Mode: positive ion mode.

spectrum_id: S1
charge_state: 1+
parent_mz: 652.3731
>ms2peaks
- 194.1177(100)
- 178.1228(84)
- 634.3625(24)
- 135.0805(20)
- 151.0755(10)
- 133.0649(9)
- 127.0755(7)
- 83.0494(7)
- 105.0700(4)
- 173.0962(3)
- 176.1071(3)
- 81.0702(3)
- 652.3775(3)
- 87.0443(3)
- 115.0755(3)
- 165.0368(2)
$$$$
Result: Neutral losses: H2O to 634.3625. Fragments with one fitting formula: 135.0805 C9H11O+, 127.0755 C7H11O2+, 83.0494 C5H7O+. Formula candidates: C31H58NO11S+ (100% of fragment height); C38H51N3NaO5+ (97% of fragment height); C40H50N3O5+ (97% of fragment height). Observed at 5.2 min.

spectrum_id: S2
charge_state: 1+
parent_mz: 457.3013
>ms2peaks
- 117.0911(100) C6H13O2+
- 75.0444(53) C3H7O2+
- 115.0755(52) C6H11O2+
- 133.0860(39) C6H13O3+
- 83.0494(39) C5H7O+
- 147.0475(34)
- 131.0704(27) C6H11O3+
- 149.0810(23) C6H13O4+
- 113.0598(21) C6H9O2+
- 97.0649(17) C6H9O+
- 457.3004(17) C21H45O10+ precursor
- 129.0547(17) C6H9O3+
- 207.1228(16) C9H19O5+
- 175.1331(15) C9H19O3+
- 87.0442(14) C4H7O2+
- 173.1174(13) C9H17O3+
- 127.0755(13) C7H11O2+
- 191.1280(11) C9H19O4+
- 189.1122(9) C9H17O4+
- 99.0806(9) C6H11O+
- 439.2370(9)
- 265.1652(9) C12H25O6+
- 101.0598(9) C5H9O2+
- 141.0911(8) C8H13O2+
- 81.0701(8) C6H9+
- 283.1748(7) C12H27O7+
- 323.2069(6) C15H31O7+
- 167.0915(5) C6H15O5+
$$$$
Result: C21H45O10+; most likely C21H44O10 as [M+H]+. No structure assigned. Observed at 5.3 min.

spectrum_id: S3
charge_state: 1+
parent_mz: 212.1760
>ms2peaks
- 170.1541(100) C10H20NO+
- 212.1760(80) C11H22N3O+ precursor
- 152.1436(37) C10H18N+
$$$$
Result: C11H22N3O+; most likely C11H21N3O as [M+H]+. No structure assigned. Observed at 5.3 min.

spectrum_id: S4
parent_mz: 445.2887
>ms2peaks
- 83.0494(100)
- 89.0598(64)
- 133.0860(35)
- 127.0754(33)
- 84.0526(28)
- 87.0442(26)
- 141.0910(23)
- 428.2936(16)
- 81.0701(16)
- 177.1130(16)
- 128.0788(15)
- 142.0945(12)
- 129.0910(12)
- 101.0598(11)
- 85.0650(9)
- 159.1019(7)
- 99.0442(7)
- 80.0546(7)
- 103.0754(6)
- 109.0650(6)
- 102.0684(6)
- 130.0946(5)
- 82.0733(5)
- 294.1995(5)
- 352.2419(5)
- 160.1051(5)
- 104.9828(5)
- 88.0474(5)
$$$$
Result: Fragments with one fitting formula: 159.1019 C8H15O3+, 141.0910 C8H13O2+, 133.0860 C6H13O3+, 129.0910 C7H13O2+, 127.0754 C7H11O2+, 109.0650 C7H9O+, 103.0754 C5H11O2+, 101.0598 C5H9O2+, 99.0442 C5H7O2+, 89.0598 C4H9O2+, 87.0442 C4H7O2+, 85.0650 C5H9O+, 83.0494 C5H7O+, 81.0701 C6H9+. Often a marker: 133.0860 (polyethylene glycol unit), 89.0598 (polyethylene glycol unit); isomers are possible. Observed at 5.3 min.

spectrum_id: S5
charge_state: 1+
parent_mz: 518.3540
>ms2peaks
- 83.0494(100) C5H7O+
- 127.0754(57) C7H11O2+
- 141.0910(29) C8H13O2+
- 87.0442(24) C4H7O2+
- 81.0701(20) C6H9+
- 501.3271(18) C23H49O11+
- 129.0910(17) C7H13O2+
- 89.0598(16) C4H9O2+
- 101.0598(15) C5H9O2+
- 133.0860(13) C6H13O3+
- 159.1017(13) C8H15O3+
- 99.0442(9) C5H7O2+
- 85.0650(8) C5H9O+
- 109.0649(8) C7H9O+
- 117.0911(7) C6H13O2+
- 217.1437(7) C11H21O4+
- 157.0861(7) C8H13O3+
- 115.0754(6) C6H11O2+
- 75.0444(6) C3H7O2+
- 235.1543(5) C11H23O5+
- 215.1280(5) C11H19O4+
- 177.1123(5) C8H17O4+
- 367.2331(5)
- 275.1854(4) C14H27O5+
- 293.1964(4)
- 145.0860(4) C7H13O3+
- 111.0806(4)
- 97.0649(4)
$$$$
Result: C23H52NO11+; most likely C23H48O11 as [M+NH4]+. No structure assigned. Observed at 5.3 min.

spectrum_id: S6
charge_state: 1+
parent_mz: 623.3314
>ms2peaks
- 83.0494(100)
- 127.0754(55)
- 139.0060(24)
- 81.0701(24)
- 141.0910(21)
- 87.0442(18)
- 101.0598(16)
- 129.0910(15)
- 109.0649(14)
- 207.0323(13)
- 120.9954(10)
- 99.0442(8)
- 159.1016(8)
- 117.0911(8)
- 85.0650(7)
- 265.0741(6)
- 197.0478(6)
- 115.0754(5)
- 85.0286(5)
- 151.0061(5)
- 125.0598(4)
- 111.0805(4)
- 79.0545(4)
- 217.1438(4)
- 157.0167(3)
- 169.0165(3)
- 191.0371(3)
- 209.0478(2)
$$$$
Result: Fragments with one fitting formula: 159.1016 C8H15O3+, 141.0910 C8H13O2+, 129.0910 C7H13O2+, 127.0754 C7H11O2+, 117.0911 C6H13O2+, 115.0754 C6H11O2+, 109.0649 C7H9O+, 101.0598 C5H9O2+, 99.0442 C5H7O2+, 87.0442 C4H7O2+, 85.0650 C5H9O+, 85.0286 C4H5O2+, 83.0494 C5H7O+, 81.0701 C6H9+. Observed at 5.3 min.

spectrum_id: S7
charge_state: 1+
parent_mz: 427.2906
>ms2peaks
- 83.0494(100) C5H7O+
- 127.0755(32) C7H11O2+
- 141.0911(28) C8H13O2+
- 81.0701(15) C6H9+
- 87.0442(14) C4H7O2+
- 129.0911(13) C7H13O2+
- 101.0598(9) C5H9O2+
- 85.0650(8) C5H9O+
- 159.1018(7) C8H15O3+
- 99.0441(5) C5H7O2+
- 109.0649(4) C7H9O+
- 217.1438(3)
- 85.0286(3)
- 293.1961(3)
- 111.0805(2)
- 143.1068(2)
$$$$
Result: C20H43O9+; most likely C20H42O9 as [M+H]+. No structure assigned. Observed at 5.4 min.
Structure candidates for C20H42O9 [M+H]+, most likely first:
- CC(O)COCC(COCC(C)O)(COCC(C)O)COCC(C)OCC(C)O (44%)
- CC(O)COCC(CO)(COCC(C)OCC(C)O)COCC(C)OCC(C)O (18%)
- not listed (38%)

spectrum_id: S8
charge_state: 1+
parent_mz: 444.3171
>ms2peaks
- 83.0493(100) C5H7O+
- 127.0754(40) C7H11O2+
- 141.0910(35) C8H13O2+
- 81.0701(16) C6H9+
- 129.0910(16) C7H13O2+
- 87.0442(14) C4H7O2+
- 427.2901(11) C20H43O9+
- 101.0598(9) C5H9O2+
- 85.0649(9) C5H9O+
- 159.1017(8) C8H15O3+
- 293.1960(6)
- 217.1436(6) C11H21O4+
- 351.2380(5) C17H35O7+
- 99.0441(5) C5H7O2+
- 109.0649(5) C7H9O+
- 275.1855(4)
- 143.1067(3)
- 235.1542(3)
- 89.0598(3)
- 111.0805(3)
- 215.1279(3)
- 85.0285(2)
- 369.2484(2)
$$$$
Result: [M+NH4]+ of C20H42O9; a weak lead is CC(O)COCC(COCC(C)O)(COCC(C)O)COCC(C)OCC(C)O or something close to it. Likely class: Organooxygen compounds. Observed at 5.4 min.
Structure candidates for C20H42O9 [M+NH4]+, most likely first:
- CC(O)COCC(COCC(C)O)(COCC(C)O)COCC(C)OCC(C)O (33%)
- CC(O)COCC(CO)(COCC(C)OCC(C)O)COCC(C)OCC(C)O (14%)
- not listed (53%)

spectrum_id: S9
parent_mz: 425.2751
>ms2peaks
- 83.0493(100) C5H7O+
- 127.0754(30) C7H11O2+
- 141.0910(26) C8H13O2+
- 87.0442(16) C4H7O2+
- 81.0701(13) C6H9+
- 129.0910(13) C7H13O2+
- 101.0598(9) C5H9O2+
- 85.0649(8) C5H9O+
- 75.0443(6) C3H7O2+
- 159.1017(6) C8H15O3+
- 115.0754(6) C6H11O2+
- 99.0441(5) C5H7O2+
- 109.0649(5) C7H9O+
- 133.0860(4)
- 425.2743(4) C20H41O9+ precursor
- 113.0597(4)
- 111.0805(3)
- 217.1436(3)
- 85.0285(3)
- 97.0649(3)
- 79.0545(2)
- 275.1857(2)
$$$$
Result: Ion formula probably C20H41O9+. Observed at 5.4 min.

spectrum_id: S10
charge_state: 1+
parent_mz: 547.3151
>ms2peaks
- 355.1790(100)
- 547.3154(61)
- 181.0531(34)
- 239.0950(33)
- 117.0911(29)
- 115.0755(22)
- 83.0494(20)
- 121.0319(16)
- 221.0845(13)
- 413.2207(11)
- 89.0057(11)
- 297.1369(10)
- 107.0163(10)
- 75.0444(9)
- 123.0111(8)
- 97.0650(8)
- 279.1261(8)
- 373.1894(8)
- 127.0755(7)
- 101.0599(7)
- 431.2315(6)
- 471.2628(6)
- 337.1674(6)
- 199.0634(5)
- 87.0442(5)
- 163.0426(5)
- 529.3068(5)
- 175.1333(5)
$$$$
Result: Fragments with one fitting formula: 127.0755 C7H11O2+, 117.0911 C6H13O2+, 115.0755 C6H11O2+, 101.0599 C5H9O2+, 97.0650 C6H9O+, 87.0442 C4H7O2+, 83.0494 C5H7O+, 75.0444 C3H7O2+. Formula candidates: C24H51O11S+ (100% of fragment height). Observed at 5.4 min.

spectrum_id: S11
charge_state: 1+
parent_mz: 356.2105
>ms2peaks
- 147.0476(100) C6H11O2S+
- 205.0896(71)
- 321.1732(45) C15H29O5S+
- 263.1315(14) C12H23O4S+
- 187.0789(14) C9H15O2S+
- 339.1830(14) C15H31O6S+
- 117.0911(13) C6H13O2+
- 75.0267(9) C3H7S+
- 91.0214(9) C3H7OS+
- 103.0392(8) C4H7O3+
- 103.0213(6) C4H7OS+
- 129.0370(5) C6H9OS+
- 115.0755(5) C6H11O2+
- 131.0527(4)
- 113.0420(4)
- 175.1332(3)
- 101.0420(3)
- 89.0599(2)
- 145.0860(2)
- 97.0649(2)
- 321.1364(2)
$$$$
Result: C15H34NO6S+; most likely C15H30O6S as [M+NH4]+. No structure assigned. Observed at 5.4 min.

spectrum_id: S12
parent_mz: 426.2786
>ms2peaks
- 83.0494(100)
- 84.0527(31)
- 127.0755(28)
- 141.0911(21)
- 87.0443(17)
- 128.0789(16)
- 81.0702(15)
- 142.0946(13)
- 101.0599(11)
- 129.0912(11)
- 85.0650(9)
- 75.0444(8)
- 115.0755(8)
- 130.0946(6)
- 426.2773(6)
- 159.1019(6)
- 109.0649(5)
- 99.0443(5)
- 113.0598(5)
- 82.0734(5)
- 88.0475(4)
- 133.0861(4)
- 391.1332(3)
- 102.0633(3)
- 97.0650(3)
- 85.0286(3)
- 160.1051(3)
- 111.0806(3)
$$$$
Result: Fragments with one fitting formula: 159.1019 C8H15O3+, 141.0911 C8H13O2+, 129.0912 C7H13O2+, 127.0755 C7H11O2+, 115.0755 C6H11O2+, 113.0598 C6H9O2+, 109.0649 C7H9O+, 101.0599 C5H9O2+, 99.0443 C5H7O2+, 87.0443 C4H7O2+, 85.0650 C5H9O+, 83.0494 C5H7O+, 81.0702 C6H9+, 75.0444 C3H7O2+. Observed at 5.4 min.

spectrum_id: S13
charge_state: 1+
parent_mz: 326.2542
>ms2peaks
- 117.0911(100) C6H13O2+
- 175.1330(33) C9H19O3+
- 309.2274(33) C15H33O6+
- 115.0755(8) C6H11O2+
- 233.1749(5) C12H25O4+
- 193.1435(5) C9H21O4+
- 99.0805(5) C6H11O+
- 101.0962(3)
- 157.1225(2)
$$$$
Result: [M+NH4]+ of C15H32O6; a weak lead is PPG (5), CC(O)COC(C)COC(C)COC(C)COC(C)CO or something close to it. Likely class: Organooxygen compounds. Observed at 5.4 min.
Structure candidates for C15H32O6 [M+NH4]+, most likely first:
- PPG (5), CC(O)COC(C)COC(C)COC(C)COC(C)CO (33%)
- OCCCOCCCOCCCOCCCOCCCO (22%)
- CC(O)COCC(C)OCC(C)OCC(C)OCC(C)O (in silico) (6%)
- CC(O)COC(C)COCC(C)OCC(C)OCC(C)O (4%)
- CC(O)COCC(C)OC(C)COCC(C)OC(C)CO (3%)
- not listed (32%)

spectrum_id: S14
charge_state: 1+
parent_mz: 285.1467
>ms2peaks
- 93.0103(100) C3H6ClO+
- 117.0911(96) C6H13O2+
- 151.0522(38) C6H12ClO2+
- 175.1330(14) C9H19O3+
- 285.1465(11) C12H26ClO5+ precursor
- 115.0755(7) C6H11O2+
- 99.0805(6) C6H11O+
- 209.0940(5) C9H18ClO3+
- 111.0209(5) C3H8ClO2+
- 169.0628(4) C6H14ClO3+
- 90.9947(3)
- 101.0962(2)
- 97.0649(2)
- 98.0966(2)
- 149.0363(2)
$$$$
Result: Ion formula probably C12H26ClO5+. Observed at 5.4 min.
Structure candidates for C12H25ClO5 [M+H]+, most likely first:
- CC(CO)OCC(C)OCC(C)OCC(O)CCl (in silico) (5%)
- CC(O)COC(C)COC(C)COCC(O)CCl (in silico) (5%)
- not listed (90%)

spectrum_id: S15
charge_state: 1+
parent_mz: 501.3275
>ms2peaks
- 83.0494(100) C5H7O+
- 127.0755(54) C7H11O2+
- 87.0442(27) C4H7O2+
- 81.0701(21) C6H9+
- 141.0910(18) C8H13O2+
- 101.0598(17) C5H9O2+
- 129.0911(16) C7H13O2+
- 159.1017(13) C8H15O3+
- 99.0442(11) C5H7O2+
- 109.0649(8) C7H9O+
- 115.0755(8) C6H11O2+
- 501.3270(8) C23H49O11+ precursor
- 117.0911(8) C6H13O2+
- 75.0444(7) C3H7O2+
- 85.0650(7) C5H9O+
- 217.1436(6) C11H21O4+
- 157.0861(4) C8H13O3+
- 111.0805(4) C7H11O+
- 133.0861(4) C6H13O3+
- 85.0286(4) C4H5O2+
- 97.0649(4) C6H9O+
- 145.0860(4)
- 79.0545(4)
- 113.0597(3)
- 235.1540(3)
- 201.1121(3)
- 293.1959(3)
- 177.1120(3)
$$$$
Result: Ion formula probably C23H49O11+. This ion alone may not settle the call. Observed at 5.4 min.

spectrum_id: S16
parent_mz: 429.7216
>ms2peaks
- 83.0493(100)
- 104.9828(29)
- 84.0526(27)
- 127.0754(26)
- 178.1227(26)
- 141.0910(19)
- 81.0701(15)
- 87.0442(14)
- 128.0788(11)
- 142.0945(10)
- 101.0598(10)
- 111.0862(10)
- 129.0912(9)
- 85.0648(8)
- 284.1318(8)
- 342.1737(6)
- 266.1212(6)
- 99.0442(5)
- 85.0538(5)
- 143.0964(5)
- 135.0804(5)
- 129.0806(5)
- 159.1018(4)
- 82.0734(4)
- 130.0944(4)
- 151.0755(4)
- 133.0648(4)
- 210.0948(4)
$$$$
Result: Fragments with one fitting formula: 141.0910 C8H13O2+, 129.0912 C7H13O2+, 127.0754 C7H11O2+, 101.0598 C5H9O2+, 99.0442 C5H7O2+, 87.0442 C4H7O2+, 85.0648 C5H9O+, 83.0493 C5H7O+, 81.0701 C6H9+. Observed at 5.4 min.

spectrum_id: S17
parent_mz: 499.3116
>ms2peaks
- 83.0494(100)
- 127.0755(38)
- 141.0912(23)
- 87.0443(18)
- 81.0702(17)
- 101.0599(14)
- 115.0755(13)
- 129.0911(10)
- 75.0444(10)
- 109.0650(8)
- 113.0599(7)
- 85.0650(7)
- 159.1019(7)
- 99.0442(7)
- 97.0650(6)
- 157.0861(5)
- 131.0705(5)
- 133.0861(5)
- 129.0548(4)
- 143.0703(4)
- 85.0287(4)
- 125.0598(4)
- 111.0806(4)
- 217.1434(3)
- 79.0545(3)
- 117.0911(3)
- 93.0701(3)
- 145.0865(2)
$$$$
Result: Formula candidates: C23H47O11+ (100% of fragment height). Top candidate: [M+H]+ of C23H46O11. Under C23H47O11+: fragment formulas: 159.1019 C8H15O3+, 157.0861 C8H13O3+, 143.0703 C7H11O3+, 141.0912 C8H13O2+, 133.0861 C6H13O3+, 131.0705 C6H11O3+, 129.0911 C7H13O2+, 129.0548 C6H9O3+, 127.0755 C7H11O2+, 125.0598 C7H9O2+, 115.0755 C6H11O2+, 113.0599 C6H9O2+, 109.0650 C7H9O+, 101.0599 C5H9O2+, 99.0442 C5H7O2+, 97.0650 C6H9O+, 87.0443 C4H7O2+, 85.0650 C5H9O+, 85.0287 C4H5O2+, 83.0494 C5H7O+, 81.0702 C6H9+, 75.0444 C3H7O2+. Observed at 5.4 min.

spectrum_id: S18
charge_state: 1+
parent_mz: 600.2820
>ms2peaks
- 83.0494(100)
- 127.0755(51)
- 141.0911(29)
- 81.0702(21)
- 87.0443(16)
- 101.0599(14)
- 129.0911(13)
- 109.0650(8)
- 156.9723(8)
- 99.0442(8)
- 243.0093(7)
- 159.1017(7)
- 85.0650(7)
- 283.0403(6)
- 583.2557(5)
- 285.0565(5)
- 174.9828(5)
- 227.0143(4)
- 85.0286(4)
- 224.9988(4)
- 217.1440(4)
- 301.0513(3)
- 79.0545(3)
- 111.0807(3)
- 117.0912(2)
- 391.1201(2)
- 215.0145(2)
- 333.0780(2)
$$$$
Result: Fragments with one fitting formula: 159.1017 C8H15O3+, 141.0911 C8H13O2+, 129.0911 C7H13O2+, 127.0755 C7H11O2+, 109.0650 C7H9O+, 101.0599 C5H9O2+, 99.0442 C5H7O2+, 87.0443 C4H7O2+, 85.0650 C5H9O+, 83.0494 C5H7O+, 81.0702 C6H9+. Formula candidates: C27H47NNaO10S+ (100% of fragment height). Observed at 5.4 min.

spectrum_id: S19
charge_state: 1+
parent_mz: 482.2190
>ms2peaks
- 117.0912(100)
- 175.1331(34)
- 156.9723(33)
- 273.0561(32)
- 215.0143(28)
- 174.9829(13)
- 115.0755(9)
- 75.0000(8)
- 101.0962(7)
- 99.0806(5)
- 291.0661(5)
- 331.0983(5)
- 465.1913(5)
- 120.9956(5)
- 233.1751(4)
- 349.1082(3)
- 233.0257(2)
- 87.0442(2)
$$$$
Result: Fragments with one fitting formula: 117.0912 C6H13O2+, 115.0755 C6H11O2+, 101.0962 C6H13O+, 99.0806 C6H11O+. Observed at 5.5 min.

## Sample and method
Source given for the study: environmental samples
Mass spectrometer: Q Exactive
Preparation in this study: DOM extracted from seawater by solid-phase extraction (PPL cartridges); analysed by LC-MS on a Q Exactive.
Run details: material: coral reef seawater dissolved organic matter; extract: solid-phase extraction (PPL); method: Q Exactive LC-MS; setting: coral reef
Title: DOM - Curacao Coral Reef
Keywords: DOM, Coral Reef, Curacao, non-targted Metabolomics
